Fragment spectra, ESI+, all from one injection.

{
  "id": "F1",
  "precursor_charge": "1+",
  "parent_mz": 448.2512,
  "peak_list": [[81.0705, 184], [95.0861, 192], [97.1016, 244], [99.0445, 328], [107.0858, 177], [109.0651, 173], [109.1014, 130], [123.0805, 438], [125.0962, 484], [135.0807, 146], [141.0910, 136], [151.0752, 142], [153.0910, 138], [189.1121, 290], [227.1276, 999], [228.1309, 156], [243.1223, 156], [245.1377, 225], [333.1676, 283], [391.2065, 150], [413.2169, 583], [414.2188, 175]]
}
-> Ion formula probably C21H38NO9+. tR 3.9 min.
Fragment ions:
- 81.0705: C6H9+
- 95.0861: C7H11+
- 97.1016: C7H13+
- 99.0445: C5H7O2+
- 107.0858: C8H11+
- 109.0651: C7H9O+
- 109.1014: C8H13+
- 135.0807: C9H11O+
- 141.0910: C8H13O2+
- 151.0752: C9H11O2+
- 153.0910: C9H13O2+
- 189.1121: C9H17O4+
- 227.1276: C12H19O4+
- 243.1223: C12H19O5+
- 245.1377: C12H21O5+
- 413.2169: C21H33O8+

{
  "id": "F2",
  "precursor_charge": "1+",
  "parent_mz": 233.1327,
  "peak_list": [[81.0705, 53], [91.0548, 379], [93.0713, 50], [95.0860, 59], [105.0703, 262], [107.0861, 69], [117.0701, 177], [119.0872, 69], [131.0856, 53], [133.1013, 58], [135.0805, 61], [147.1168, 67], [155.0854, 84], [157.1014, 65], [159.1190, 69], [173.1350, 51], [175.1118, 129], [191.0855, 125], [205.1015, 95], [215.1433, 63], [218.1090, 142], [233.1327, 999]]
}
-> Composition C18H17+; not identified further. A better scan would help confirm this. (p = 0.97). tR 3.8 min.
Fragment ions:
- 81.0705: C6H9+
- 91.0548: C7H7+
- 95.0860: C7H11+
- 105.0703: C8H9+
- 107.0861: C8H11+
- 117.0701: C9H9+
- 131.0856: C10H11+
- 133.1013: C10H13+
- 155.0854: C12H11+
- 157.1014: C12H13+
- 191.0855: C15H11+
- 205.1015: C16H13+
- 218.1090: C17H14+•
- 233.1327: C18H17+ precursor

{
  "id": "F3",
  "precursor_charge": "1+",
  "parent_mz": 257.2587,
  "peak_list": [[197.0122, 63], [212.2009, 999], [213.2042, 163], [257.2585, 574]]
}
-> [M+H]+ of C15H32N2O, probably N-[3-(dimethylamino)propyl]decanamide, CCCCCCCCCC(=O)NCCCN(C)C. Likely class: Fatty Acyls. (p = 0.78). tR 3.8 min.
Chance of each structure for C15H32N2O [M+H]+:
- N-[3-(dimethylamino)propyl]decanamide, CCCCCCCCCC(=O)NCCCN(C)C: 78%
- other: 22%
Fragment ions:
- 212.2009: C13H26NO+
- 257.2585: C15H33N2O+ precursor

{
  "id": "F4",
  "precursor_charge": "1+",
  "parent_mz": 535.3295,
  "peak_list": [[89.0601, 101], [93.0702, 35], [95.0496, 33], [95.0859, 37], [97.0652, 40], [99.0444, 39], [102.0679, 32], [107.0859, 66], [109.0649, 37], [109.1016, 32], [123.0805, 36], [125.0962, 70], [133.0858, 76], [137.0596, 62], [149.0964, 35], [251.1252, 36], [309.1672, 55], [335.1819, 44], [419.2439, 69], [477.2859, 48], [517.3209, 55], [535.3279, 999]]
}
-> Precursor loses H2O to 517.3209. Low-mass fragments fit 149.0964 C10H13O+, 133.0858 C6H13O3+, 109.1016 C8H13+, 109.0649 C7H9O+, 107.0859 C8H11+, 99.0444 C5H7O2+, 97.0652 C6H9O+, 95.0859 C7H11+, 95.0496 C6H7O+, 93.0702 C7H9+, 89.0601 C4H9O2+. Formula: undetermined. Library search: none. tR 3.9 min.

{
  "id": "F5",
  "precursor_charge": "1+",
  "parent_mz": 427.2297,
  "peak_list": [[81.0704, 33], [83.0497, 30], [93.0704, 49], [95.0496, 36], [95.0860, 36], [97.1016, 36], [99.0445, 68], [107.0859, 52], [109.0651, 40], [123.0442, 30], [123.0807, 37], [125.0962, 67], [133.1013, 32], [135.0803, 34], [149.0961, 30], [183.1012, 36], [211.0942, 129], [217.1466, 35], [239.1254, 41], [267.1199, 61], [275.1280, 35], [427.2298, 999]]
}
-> Ion formula probably C20H36NaO8+. tR 3.8 min.
Fragment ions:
- 81.0704: C6H9+
- 83.0497: C5H7O+
- 93.0704: C7H9+
- 95.0496: C6H7O+
- 95.0860: C7H11+
- 97.1016: C7H13+
- 99.0445: C5H7O2+
- 107.0859: C8H11+
- 109.0651: C7H9O+
- 123.0442: C7H7O2+
- 133.1013: C10H13+
- 135.0803: C9H11O+
- 149.0961: C10H13O+
- 183.1012: C10H15O3+
- 211.0942: C9H16NaO4+
- 239.1254: C11H20NaO4+
- 267.1199: C12H20NaO5+
- 427.2298: C20H36NaO8+ precursor

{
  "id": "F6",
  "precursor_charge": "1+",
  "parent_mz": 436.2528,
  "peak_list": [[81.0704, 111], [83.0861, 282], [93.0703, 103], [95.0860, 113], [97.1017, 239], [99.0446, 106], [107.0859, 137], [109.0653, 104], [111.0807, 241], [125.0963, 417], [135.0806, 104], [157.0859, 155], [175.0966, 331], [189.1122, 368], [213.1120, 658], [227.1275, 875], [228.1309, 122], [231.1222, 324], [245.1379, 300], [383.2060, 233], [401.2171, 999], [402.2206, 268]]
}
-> Ion formula probably C20H38NO9+. tR 3.9 min.
Fragment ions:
- 81.0704: C6H9+
- 83.0861: C6H11+
- 93.0703: C7H9+
- 95.0860: C7H11+
- 97.1017: C7H13+
- 99.0446: C5H7O2+
- 107.0859: C8H11+
- 109.0653: C7H9O+
- 111.0807: C7H11O+
- 135.0806: C9H11O+
- 157.0859: C8H13O3+
- 175.0966: C8H15O4+
- 189.1122: C9H17O4+
- 213.1120: C11H17O4+
- 227.1275: C12H19O4+
- 231.1222: C11H19O5+
- 245.1379: C12H21O5+
- 383.2060: C20H31O7+
- 401.2171: C20H33O8+

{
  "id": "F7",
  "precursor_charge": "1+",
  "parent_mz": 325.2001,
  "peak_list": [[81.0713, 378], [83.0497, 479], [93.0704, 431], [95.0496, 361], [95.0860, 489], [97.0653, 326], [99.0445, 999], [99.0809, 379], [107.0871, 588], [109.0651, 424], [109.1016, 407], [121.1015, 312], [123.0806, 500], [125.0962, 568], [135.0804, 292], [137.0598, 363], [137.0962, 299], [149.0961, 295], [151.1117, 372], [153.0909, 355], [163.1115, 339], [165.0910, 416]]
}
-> Ion C18H29O5+, likely [M+H]+ of C18H28O5; structure open. (p = 0.88). tR 3.9 min.
Chance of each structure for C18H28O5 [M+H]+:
- Hymeglusin, CC(=CC(=O)O)C=C(C)CC(C)CCCCC1OC(=O)C1CO: 9%
- CC12CC3OCCCC3OC1CC1OC3CCCOC3CC1O2: 5%
- other: 86%
Fragment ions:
- 83.0497: C5H7O+
- 93.0704: C7H9+
- 95.0496: C6H7O+
- 95.0860: C7H11+
- 97.0653: C6H9O+
- 99.0445: C5H7O2+
- 99.0809: C6H11O+
- 109.0651: C7H9O+
- 109.1016: C8H13+
- 121.1015: C9H13+
- 135.0804: C9H11O+
- 137.0598: C8H9O2+
- 137.0962: C9H13O+
- 149.0961: C10H13O+
- 151.1117: C10H15O+
- 153.0909: C9H13O2+
- 163.1115: C11H15O+
- 165.0910: C10H13O2+

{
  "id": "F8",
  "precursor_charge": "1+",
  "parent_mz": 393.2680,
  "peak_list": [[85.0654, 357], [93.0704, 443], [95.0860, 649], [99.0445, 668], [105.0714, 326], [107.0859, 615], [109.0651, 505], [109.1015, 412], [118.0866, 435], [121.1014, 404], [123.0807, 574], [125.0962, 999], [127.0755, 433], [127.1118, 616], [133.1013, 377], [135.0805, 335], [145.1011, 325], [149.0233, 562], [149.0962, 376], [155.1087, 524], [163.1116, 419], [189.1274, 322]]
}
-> Low-mass fragments fit 149.0962 C10H13O+, 145.1011 C11H13+, 135.0805 C9H11O+, 133.1013 C10H13+, 127.1118 C8H15O+, 127.0755 C7H11O2+, 121.1014 C9H13+, 118.0866 C5H12NO2+, 109.1015 C8H13+, 109.0651 C7H9O+, 107.0859 C8H11+, 99.0445 C5H7O2+, 95.0860 C7H11+, 93.0704 C7H9+, 85.0654 C5H9O+. Formula: undetermined. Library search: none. tR 3.9 min.

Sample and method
Listed for the study as a whole: Homo sapiens, environmental samples
Instrument: Orbitrap (Q-Exactive)
Study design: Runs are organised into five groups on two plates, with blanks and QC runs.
Preparation in this study: Swab samples analysed by untargeted LC-MS/MS on a Q-Exactive Orbitrap.
Material: swab
